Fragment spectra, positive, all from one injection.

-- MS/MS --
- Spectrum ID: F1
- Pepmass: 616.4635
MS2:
83.0863: I = 99 C6H11+
85.1018: I = 420 C6H13+
87.0447: I = 89 C4H7O2+
89.0603: I = 1000 C4H9O2+
133.0860: I = 628 C6H13O3+
143.0166: I = 54
177.1124: I = 183 C8H17O4+
216.8347: I = 59
218.9202: I = 53
241.1662: I = 56
273.7097: I = 51
339.0687: I = 51
450.1852: I = 47
510.2434: I = 60
Interpretation: [M+NH4]+ of C30H62O11; a weak lead is CCCCCCCCCCOCCOCCOCCOCCOCCOCCOCCOCCOCCOCCO or something close to it. Retention 26.1 min.
Structure candidates for C30H62O11 [M+NH4]+, most likely first: CCCCCCCCCCOCCOCCOCCOCCOCCOCCOCCOCCOCCOCCO, p=0.36 | other, p=0.64

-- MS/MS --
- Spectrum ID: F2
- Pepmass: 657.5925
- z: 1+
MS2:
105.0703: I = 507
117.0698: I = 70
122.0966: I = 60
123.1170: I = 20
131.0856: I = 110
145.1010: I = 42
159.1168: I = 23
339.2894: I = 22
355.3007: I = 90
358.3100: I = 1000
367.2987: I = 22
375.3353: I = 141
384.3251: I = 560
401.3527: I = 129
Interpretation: Best ion formula, uncertain: C42H77N2O3+. Retention 25.8 min.

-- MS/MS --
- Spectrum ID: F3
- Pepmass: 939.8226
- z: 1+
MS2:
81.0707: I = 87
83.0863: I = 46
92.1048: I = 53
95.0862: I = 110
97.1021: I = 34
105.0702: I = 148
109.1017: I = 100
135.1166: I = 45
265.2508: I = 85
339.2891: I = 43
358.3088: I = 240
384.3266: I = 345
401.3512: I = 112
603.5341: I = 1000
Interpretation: Fragments with one fitting formula: 109.1017 C8H13+, 105.0702 C8H9+, 95.0862 C7H11+, 81.0707 C6H9+. No formula scored well. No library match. Retention 26.4 min.

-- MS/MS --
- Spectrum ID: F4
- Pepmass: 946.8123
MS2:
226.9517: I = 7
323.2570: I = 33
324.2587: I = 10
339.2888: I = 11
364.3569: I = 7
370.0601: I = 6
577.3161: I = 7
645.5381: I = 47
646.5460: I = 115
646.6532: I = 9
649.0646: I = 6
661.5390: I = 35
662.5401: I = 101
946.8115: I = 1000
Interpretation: No formula scored well. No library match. Retention 25.5 min.

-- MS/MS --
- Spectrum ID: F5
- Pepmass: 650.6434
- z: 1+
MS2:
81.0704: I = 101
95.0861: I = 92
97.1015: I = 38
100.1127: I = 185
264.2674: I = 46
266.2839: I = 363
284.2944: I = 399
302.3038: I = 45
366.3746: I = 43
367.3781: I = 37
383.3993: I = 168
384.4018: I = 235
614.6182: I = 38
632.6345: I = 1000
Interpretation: Losses from the precursor: H2O to 632.6345. Fragments with one fitting formula: 100.1127 C6H14N+, 95.0861 C7H11+, 81.0704 C6H9+. No formula scored well. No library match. Retention 25.9 min.

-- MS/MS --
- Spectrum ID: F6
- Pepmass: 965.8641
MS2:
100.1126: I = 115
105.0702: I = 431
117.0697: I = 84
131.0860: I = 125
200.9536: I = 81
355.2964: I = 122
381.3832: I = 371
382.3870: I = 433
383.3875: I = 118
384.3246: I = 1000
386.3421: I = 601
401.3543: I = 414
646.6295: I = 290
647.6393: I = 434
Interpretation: Fragments with one fitting formula: 131.0860 C10H11+, 105.0702 C8H9+, 100.1126 C6H14N+. No formula scored well. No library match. Retention 25.0 min.

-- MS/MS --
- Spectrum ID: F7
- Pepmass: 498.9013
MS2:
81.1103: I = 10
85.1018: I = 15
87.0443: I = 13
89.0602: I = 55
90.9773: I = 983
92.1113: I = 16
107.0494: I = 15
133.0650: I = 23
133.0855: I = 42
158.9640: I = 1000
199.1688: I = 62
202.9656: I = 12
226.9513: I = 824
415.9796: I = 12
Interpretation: Reads as salt cluster ion (C7H3O10F6Na6+). Retention 26.3 min.

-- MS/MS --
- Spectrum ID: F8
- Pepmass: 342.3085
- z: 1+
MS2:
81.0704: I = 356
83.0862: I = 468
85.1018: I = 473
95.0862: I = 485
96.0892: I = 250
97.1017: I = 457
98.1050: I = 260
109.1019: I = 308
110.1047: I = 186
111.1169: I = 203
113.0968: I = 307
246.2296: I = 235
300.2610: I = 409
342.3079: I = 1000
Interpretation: Tentatively the lipid MG 18:0 (C21H42O4, [M+H-H2O]+). What was isolated is the M+1 isotope of that ion. Retention 25.0 min.

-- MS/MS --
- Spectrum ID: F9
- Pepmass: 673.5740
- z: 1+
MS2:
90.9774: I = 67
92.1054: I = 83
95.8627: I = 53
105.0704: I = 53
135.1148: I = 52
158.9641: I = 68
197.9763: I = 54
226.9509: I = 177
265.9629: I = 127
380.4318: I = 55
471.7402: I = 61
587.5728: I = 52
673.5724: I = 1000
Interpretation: Likely inorganic or metal-containing ion. Retention 26.5 min.

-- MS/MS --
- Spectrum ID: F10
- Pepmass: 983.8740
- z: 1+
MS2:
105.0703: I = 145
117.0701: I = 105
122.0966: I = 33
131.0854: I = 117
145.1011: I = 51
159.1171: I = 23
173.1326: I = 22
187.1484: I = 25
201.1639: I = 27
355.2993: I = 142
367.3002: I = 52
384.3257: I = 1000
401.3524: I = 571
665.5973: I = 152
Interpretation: Fragments with one fitting formula: 117.0701 C9H9+, 105.0703 C8H9+. No formula scored well. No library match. Retention 25.5 min.

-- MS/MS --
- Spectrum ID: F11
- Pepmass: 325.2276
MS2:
81.0706: I = 442 C6H9+
83.0862: I = 607 C6H11+
85.1018: I = 471 C6H13+
95.0860: I = 569 C7H11+
97.1017: I = 602 C7H13+
121.1014: I = 544 C9H13+
125.0962: I = 345 C8H13O+
135.1168: I = 656 C10H15+ loss of C11H14N2O
139.1117: I = 369 C9H15O+ loss of C12H14N2
149.1324: I = 576 C11H17+ loss of C10H12N2O
153.1273: I = 372 C10H17O+ loss of C11H12N2
163.1480: I = 429 C12H19+ loss of C9H10N2O
247.2419: I = 1000
265.2523: I = 658
Interpretation: The ion is C21H29N2O+. Retention 26.2 min.

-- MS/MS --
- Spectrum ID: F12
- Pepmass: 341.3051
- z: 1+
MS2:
81.0705: I = 383 C6H9+
83.0861: I = 500 C6H11+
85.1018: I = 592 C6H13+
95.0860: I = 624 C7H11+
97.1017: I = 518 C7H13+
109.1015: I = 368 C8H13+
111.1170: I = 229 C8H15+
113.0964: I = 377 C7H13O+
123.1170: I = 188 C9H15+
135.1169: I = 113 C10H15+
245.2259: I = 203
263.2367: I = 176
299.2579: I = 405
341.3046: I = 1000 C21H41O3+ (precursor)
Interpretation: Tentatively the lipid MG 18:0 (C21H42O4, [M+H-H2O]+). Retention 25.1 min.

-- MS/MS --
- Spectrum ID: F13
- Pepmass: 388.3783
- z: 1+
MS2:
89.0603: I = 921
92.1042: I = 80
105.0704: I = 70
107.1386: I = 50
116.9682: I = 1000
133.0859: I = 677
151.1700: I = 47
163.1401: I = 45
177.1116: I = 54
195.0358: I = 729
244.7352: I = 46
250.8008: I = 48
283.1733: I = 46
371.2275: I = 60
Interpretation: Fragments with one fitting formula: 105.0704 C8H9+, 89.0603 C4H9O2+. Often a marker: 89.0603 (polyethylene glycol unit); isomers are possible. No formula scored well. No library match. Retention 26.0 min.

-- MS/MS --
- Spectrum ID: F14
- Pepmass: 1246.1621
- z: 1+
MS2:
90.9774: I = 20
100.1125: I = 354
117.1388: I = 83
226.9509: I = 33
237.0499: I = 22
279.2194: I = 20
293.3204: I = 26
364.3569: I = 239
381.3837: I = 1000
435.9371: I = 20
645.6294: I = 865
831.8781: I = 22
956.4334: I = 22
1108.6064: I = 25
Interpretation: Fragments with one fitting formula: 117.1388 C6H17N2+, 100.1125 C6H14N+. No formula scored well. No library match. Retention 25.3 min.

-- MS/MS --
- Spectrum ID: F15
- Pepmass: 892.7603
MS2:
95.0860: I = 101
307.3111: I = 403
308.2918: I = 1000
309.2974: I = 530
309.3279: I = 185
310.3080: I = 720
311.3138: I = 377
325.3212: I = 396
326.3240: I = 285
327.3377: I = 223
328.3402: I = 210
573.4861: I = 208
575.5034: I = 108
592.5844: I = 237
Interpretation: Fragments with one fitting formula: 95.0860 C7H11+. No formula scored well. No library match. Retention 25.7 min.

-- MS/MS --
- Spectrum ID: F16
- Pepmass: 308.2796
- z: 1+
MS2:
83.0863: I = 43 C6H11+
85.1018: I = 552 C6H13+
89.0604: I = 1000
99.1174: I = 38
101.0602: I = 76 C5H9O2+
107.0708: I = 90 C4H11O3+
133.0860: I = 300
141.1641: I = 30
151.0965: I = 833 C6H15O4+ loss of C10H23N
173.8265: I = 19
240.0011: I = 21
248.9987: I = 19
291.2523: I = 103
Interpretation: [M+NH4]+ of C16H34O4; a weak lead is 2-[2-(2-decoxyethoxy)ethoxy]ethanol, CCCCCCCCCCOCCOCCOCCO or something close to it. Retention 26.1 min.
Structure candidates for C16H34O4 [M+NH4]+, most likely first: 2-[2-(2-decoxyethoxy)ethoxy]ethanol, CCCCCCCCCCOCCOCCOCCO, p=0.34 | 2-[2-[2-(8-methylnonoxy)ethoxy]ethoxy]ethanol, CC(C)CCCCCCCOCCOCCOCCO, p=0.11 | other, p=0.55

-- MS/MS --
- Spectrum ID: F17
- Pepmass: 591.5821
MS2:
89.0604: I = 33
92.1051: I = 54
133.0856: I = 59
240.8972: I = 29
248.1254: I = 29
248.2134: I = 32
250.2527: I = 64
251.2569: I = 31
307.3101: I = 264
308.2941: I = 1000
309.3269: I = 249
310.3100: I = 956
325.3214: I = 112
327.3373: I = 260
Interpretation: The ion is C38H75N2O2+. Another ion of the same compound would help confirm this. Retention 24.8 min.

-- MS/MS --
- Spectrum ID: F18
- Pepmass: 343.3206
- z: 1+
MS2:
81.0705: I = 517 C6H9+
83.0861: I = 645 C6H11+
85.1018: I = 505 C6H13+
95.0860: I = 553 C7H11+
97.1017: I = 635 C7H13+
109.1015: I = 377 C8H13+
121.1014: I = 478 C9H13+
135.1167: I = 650 C10H15+
139.1117: I = 388 C9H15O+
149.1324: I = 596 C11H17+ loss of C10H26O3
163.1480: I = 400 C12H19+ loss of C9H24O3
177.1636: I = 340 C13H21+ loss of C8H22O3
247.2418: I = 1000
265.2523: I = 611
Interpretation: Likely formula C21H42O3 ([M+H]+, ion C21H43O3+). Class: Fatty Acyls. Retention 26.1 min.

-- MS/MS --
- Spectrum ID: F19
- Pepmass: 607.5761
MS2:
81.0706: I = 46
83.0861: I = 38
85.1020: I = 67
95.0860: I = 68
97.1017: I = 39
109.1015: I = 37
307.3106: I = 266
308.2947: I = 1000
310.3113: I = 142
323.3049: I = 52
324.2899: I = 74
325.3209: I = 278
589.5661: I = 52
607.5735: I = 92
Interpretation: Likely formula C38H74N2O3 ([M+H]+, ion C38H75N2O3+). Retention 26.3 min.

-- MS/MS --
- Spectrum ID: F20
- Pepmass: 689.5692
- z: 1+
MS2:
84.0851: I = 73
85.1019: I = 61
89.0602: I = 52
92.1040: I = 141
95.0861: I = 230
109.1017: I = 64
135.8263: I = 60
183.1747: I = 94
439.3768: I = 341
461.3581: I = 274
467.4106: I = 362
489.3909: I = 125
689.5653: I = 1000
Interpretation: Fragments with one fitting formula: 109.1017 C8H13+, 95.0861 C7H11+, 89.0602 C4H9O2+, 85.1019 C6H13+. No formula scored well. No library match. Retention 26.6 min.

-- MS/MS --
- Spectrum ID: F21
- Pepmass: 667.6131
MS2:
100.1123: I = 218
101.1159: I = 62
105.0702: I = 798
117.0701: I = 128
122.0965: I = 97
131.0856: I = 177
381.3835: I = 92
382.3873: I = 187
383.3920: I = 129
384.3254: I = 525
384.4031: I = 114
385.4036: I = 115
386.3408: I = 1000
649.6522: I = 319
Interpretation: Fragments with one fitting formula: 131.0856 C10H11+, 122.0965 C8H12N+, 117.0701 C9H9+, 105.0702 C8H9+, 100.1123 C6H14N+. No formula scored well. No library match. Retention 25.7 min.

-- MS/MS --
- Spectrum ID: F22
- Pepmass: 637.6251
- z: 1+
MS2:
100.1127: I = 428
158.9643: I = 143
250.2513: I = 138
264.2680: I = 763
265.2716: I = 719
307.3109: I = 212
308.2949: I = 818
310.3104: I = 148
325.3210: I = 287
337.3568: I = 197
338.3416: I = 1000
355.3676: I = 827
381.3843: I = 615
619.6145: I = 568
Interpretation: Likely formula C40H80N2O3 ([M+H]+, ion C40H81N2O3+). Retention 26.5 min.

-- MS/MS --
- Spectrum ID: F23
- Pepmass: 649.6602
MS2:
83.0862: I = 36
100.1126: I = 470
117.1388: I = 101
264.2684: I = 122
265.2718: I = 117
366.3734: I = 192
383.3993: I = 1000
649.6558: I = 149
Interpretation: The ion is C42H85N2O2+. Retention 24.7 min.

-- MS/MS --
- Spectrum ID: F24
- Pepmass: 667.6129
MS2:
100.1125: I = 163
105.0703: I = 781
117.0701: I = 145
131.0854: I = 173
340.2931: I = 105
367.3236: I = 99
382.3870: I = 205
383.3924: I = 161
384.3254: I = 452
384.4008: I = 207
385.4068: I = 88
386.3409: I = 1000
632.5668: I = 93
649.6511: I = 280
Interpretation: Fragments with one fitting formula: 117.0701 C9H9+, 105.0703 C8H9+, 100.1125 C6H14N+. No formula scored well. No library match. Retention 24.5 min.

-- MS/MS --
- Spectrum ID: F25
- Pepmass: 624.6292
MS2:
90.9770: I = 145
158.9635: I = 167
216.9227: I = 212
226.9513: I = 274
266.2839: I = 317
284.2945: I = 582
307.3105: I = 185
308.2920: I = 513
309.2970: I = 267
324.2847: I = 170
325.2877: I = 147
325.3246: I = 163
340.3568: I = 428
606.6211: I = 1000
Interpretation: Likely formula C40H81NO3 ([M+H]+, ion C40H82NO3+). Retention 26.4 min.

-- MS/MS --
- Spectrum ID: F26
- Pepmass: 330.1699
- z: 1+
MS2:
91.0548: I = 75 C7H7+
98.9847: I = 262
105.0703: I = 427 C8H9+
107.0495: I = 441 C7H7O+
121.0650: I = 358 C8H9O+
131.0494: I = 79 C9H7O+ loss of C10H17NO3
133.0648: I = 1000 C9H9O+ loss of C10H15NO3
145.0648: I = 165 C10H9O+ loss of C9H15NO3
147.0805: I = 107 C10H11O+ loss of C9H13NO3
159.0804: I = 196 C11H11O+ loss of C8H13NO3
163.0752: I = 566 C10H11O2+ loss of C9H13NO2
171.0804: I = 97 C12H11O+ loss of C7H13NO3
177.0910: I = 94 C11H13O2+ loss of C8H11NO2
189.0909: I = 193 C12H13O2+ loss of C7H11NO2
Interpretation: [M+NH4]+ of C19H20O4; a weak lead is c1cc(OCC2CO2)ccc1Cc1ccc(OCC2CO2)cc1 or something close to it. Retention 25.3 min.
Structure candidates for C19H20O4 [M+NH4]+, most likely first: c1cc(OCC2CO2)ccc1Cc1ccc(OCC2CO2)cc1, p=0.18 | c1ccc(OCC2CO2)c(Cc2ccccc2OCC2CO2)c1, p=0.12 | c1ccc(OCC2CO2)c(Cc2ccc(OCC3CO3)cc2)c1, p=0.07 | other, p=0.63

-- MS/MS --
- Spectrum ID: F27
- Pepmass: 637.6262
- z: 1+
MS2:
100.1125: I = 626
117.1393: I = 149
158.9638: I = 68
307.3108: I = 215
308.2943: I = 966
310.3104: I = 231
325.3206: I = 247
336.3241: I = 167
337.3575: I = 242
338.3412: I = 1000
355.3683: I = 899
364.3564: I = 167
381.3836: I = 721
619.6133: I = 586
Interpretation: Fragments with one fitting formula: 117.1393 C6H17N2+, 100.1125 C6H14N+. No formula scored well. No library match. Retention 25.9 min.

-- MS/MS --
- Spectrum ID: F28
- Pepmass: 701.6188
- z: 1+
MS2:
105.0703: I = 180 C8H9+
117.0702: I = 115 C9H9+
122.0964: I = 23
131.0855: I = 155 C10H11+
145.1011: I = 64 C11H13+
159.1169: I = 29
173.1325: I = 24
187.1484: I = 34
201.1642: I = 30
355.2993: I = 143
367.2997: I = 43 C26H39O+
384.3258: I = 1000
401.3525: I = 394
665.5978: I = 71
Interpretation: Best ion formula, uncertain: C44H81N2O4+. Class: Fatty Acyls. Retention 25.7 min.
Structure candidates for C44H80N2O4 [M+H]+, most likely first: CCCCCCC(O)CCCCCCCCCCC(=O)NCc1cccc(CNC(=O)CCCCCCCCCCC(O)CCCCCC)c1, p=0.42 | other, p=0.58

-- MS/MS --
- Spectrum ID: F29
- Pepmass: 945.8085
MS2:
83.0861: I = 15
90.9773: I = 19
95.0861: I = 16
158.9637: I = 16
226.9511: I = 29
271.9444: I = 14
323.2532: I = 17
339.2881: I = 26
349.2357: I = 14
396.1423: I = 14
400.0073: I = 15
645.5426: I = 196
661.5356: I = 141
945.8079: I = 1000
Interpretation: Fragments with one fitting formula: 95.0861 C7H11+, 83.0861 C6H11+. No formula scored well. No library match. Retention 25.3 min.

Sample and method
Source: Homo sapiens
MS platform: Exactive (Thermo Scientific)
Study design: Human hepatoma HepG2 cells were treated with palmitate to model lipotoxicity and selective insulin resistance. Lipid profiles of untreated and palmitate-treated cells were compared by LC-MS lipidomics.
Extract: chloroform/methanol
Material: hepatoma cells
Treatment: palmitate
Strain: HepG2
Dataset: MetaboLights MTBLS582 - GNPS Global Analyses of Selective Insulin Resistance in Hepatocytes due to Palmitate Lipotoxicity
